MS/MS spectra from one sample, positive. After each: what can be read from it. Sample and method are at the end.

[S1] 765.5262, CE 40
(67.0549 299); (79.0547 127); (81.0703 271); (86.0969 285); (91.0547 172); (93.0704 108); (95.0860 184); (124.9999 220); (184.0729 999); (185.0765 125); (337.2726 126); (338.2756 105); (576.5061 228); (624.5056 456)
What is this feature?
Composition C43H75NO8P+; not identified further. What was isolated is the M+1 isotope of that ion. The spectrum may be mixed. It comes off at 6.0 min.

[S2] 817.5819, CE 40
(60.0816 67) "C3H10N+"; (71.0736 55); (86.0969 338) "C5H12N+"; (87.1002 100); (98.9841 49) "H4O4P+"; (104.1072 23); (124.9998 243) "C2H6O4P+"; (126.0033 30); (127.0036 21); (184.0730 999); (185.0765 265); (186.0775 140); (817.5767 38)
Annotation?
Best ion formula, uncertain: C47H82N2O7P+. Another ion of the same compound would help confirm this. It comes off at 5.9 min.

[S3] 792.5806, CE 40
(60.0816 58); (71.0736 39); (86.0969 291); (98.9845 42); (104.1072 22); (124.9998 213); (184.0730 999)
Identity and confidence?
Tentatively the lipid PC O-38:7 (C46H80NO7P, [M+H]+). What was isolated is the M+2 isotope of that ion. The spectrum may be mixed. It comes off at 5.7 min.

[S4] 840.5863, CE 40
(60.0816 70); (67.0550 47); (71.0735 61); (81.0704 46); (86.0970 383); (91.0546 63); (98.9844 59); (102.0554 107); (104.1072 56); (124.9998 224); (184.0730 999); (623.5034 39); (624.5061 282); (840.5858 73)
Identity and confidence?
Low-mass fragments fit 104.1072 C5H14NO+, 102.0554 C4H8NO2+, 91.0546 C7H7+, 86.0970 C5H12N+, 60.0816 C3H10N+. The spectrum may be mixed. It comes off at 5.6 min.

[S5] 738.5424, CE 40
(55.0551 72) "C4H7+"; (67.0550 326) "C5H7+"; (69.0707 64) "C5H9+"; (79.0548 171) "C6H7+"; (81.0704 295) "C6H9+"; (86.0970 297) "C5H12N+"; (91.0547 127) "C7H7+"; (93.0703 181) "C7H9+"; (95.0860 224) "C7H11+"; (107.0857 77) "C8H11+"; (109.1015 73) "C8H13+"; (124.9998 203) "C2H6O4P+"; (184.0730 999); (597.4867 836)
Identity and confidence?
C42H77NO7P+; most likely C42H76NO7P as [M+H]+. No structure assigned. This scan alone may not settle the call. The spectrum may be mixed. It comes off at 5.2 min.

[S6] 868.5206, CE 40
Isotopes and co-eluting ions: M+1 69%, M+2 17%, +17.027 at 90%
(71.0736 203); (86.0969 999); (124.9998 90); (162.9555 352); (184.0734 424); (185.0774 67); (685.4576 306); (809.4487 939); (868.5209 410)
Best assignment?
Losses from the precursor: C3H9N to 809.4487. Low-mass fragments fit 86.0969 C5H12N+. It comes off at 5.3 min.

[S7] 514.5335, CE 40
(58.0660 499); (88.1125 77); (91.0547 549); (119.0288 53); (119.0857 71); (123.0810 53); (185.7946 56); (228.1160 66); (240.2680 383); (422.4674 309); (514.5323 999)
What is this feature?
Ranked ion formulas (unconfirmed): C36H68N+ 0.79. If C36H68N+: fragments: 240.2680 C16H34N+, 119.0857 C9H11+, 91.0547 C7H7+, 88.1125 C5H14N+, 58.0660 C3H8N+. It comes off at 5.3 min.

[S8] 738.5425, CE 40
(60.0816 50) "C3H10N+"; (67.0550 77) "C5H7+"; (69.0707 47) "C5H9+"; (79.0548 70) "C6H7+"; (81.0705 79) "C6H9+"; (86.0969 285) "C5H12N+"; (91.0547 76) "C7H7+"; (93.0704 65) "C7H9+"; (95.0860 59) "C7H11+"; (105.0700 39); (124.9998 183) "C2H6O4P+"; (184.0730 999); (311.2571 115) "C19H35O3+"; (597.4870 281)
What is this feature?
Tentatively the lipid PC O-34:5 (C42H76NO7P, [M+H]+). The spectrum may be mixed. It comes off at 5.8 min.

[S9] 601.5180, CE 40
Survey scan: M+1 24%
(55.0551 369) "C4H7+"; (67.0550 815) "C5H7+"; (69.0706 404) "C5H9+"; (79.0547 266) "C6H7+"; (81.0704 689) "C6H9+"; (83.0859 168) "C6H11+"; (93.0702 214) "C7H9+"; (95.0859 559) "C7H11+"; (97.1016 148) "C7H13+"; (109.1014 152) "C8H13+"; (121.1011 137) "C9H13+"; (135.1164 111) "C10H15+"; (265.2524 115) "C18H33O+"; (601.5173 999) "C39H69O4+ (precursor)"
What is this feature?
C39H69O4+; most likely C39H70O5 as [M+H-H2O]+. No structure assigned. It comes off at 5.4 min.

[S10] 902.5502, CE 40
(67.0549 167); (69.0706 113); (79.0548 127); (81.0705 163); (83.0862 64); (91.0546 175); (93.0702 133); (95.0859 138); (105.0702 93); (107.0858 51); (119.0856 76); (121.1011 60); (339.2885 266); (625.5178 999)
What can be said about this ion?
Low-mass fragments fit 121.1011 C9H13+, 119.0856 C9H11+, 107.0858 C8H11+, 105.0702 C8H9+, 95.0859 C7H11+, 93.0702 C7H9+, 91.0546 C7H7+, 83.0862 C6H11+, 81.0705 C6H9+, 79.0548 C6H7+, 69.0706 C5H9+, 67.0549 C5H7+. Commonly read as 91.0546 (benzyl or tropylium), though other structures fit. The spectrum may be mixed. It comes off at 5.3 min.

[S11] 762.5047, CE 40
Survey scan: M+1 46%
(55.0551 123) "C4H7+"; (67.0550 282) "C5H7+"; (69.0706 160) "C5H9+"; (79.0548 249) "C6H7+"; (81.0704 242) "C6H9+"; (91.0547 290) "C7H7+"; (93.0703 193) "C7H9+"; (95.0859 171) "C7H11+"; (105.0701 121) "C8H9+"; (107.0858 79) "C8H11+"; (117.0700 93) "C9H9+"; (131.0854 83) "C10H11+"; (184.0730 80); (621.4866 999)
Identity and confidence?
Composition C43H73NO8P+; not identified further. It comes off at 5.3 min.

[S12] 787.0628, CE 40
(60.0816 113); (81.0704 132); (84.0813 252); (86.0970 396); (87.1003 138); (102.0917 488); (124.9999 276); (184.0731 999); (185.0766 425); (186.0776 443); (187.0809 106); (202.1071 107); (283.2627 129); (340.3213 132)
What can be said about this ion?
Low-mass fragments fit 86.0970 C5H12N+, 84.0813 C5H10N+, 81.0704 C6H9+, 60.0816 C3H10N+. Commonly read as 84.0813 (lysine or pipecolate immonium), though other structures fit. The spectrum may be mixed. It comes off at 5.9 min.

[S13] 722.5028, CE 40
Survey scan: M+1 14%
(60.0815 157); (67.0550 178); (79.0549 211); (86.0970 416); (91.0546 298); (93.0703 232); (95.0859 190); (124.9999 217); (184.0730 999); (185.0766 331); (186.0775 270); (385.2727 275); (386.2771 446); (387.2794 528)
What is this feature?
Low-mass fragments fit 95.0859 C7H11+, 93.0703 C7H9+, 91.0546 C7H7+, 86.0970 C5H12N+, 79.0549 C6H7+, 67.0550 C5H7+, 60.0815 C3H10N+. Commonly read as 91.0546 (benzyl or tropylium), though other structures fit. It comes off at 5.9 min.

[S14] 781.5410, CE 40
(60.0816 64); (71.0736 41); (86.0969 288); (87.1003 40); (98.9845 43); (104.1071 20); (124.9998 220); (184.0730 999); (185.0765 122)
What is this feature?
Low-mass fragments fit 86.0969 C5H12N+, 60.0816 C3H10N+. The spectrum may be mixed. It comes off at 5.9 min.

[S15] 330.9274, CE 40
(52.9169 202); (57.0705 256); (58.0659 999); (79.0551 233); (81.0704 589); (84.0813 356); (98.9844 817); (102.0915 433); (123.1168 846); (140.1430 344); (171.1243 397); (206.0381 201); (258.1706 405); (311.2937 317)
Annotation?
Low-mass fragments fit 123.1168 C9H15+, 84.0813 C5H10N+, 81.0704 C6H9+, 79.0551 C6H7+, 58.0659 C3H8N+, 57.0705 C4H9+. Commonly read as 84.0813 (lysine or pipecolate immonium), though other structures fit. It comes off at 5.3 min.

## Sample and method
Organism: Mus musculus
MS platform: Thermo Q Exactive Plus Orbitrap
Sample: time: 2 weeks post-surgery; treatment: transverse aortic constriction; method: positive ion mode, reversed phase C18; material: heart; genotype: Fgf21 floxed control (wild type)
Dataset: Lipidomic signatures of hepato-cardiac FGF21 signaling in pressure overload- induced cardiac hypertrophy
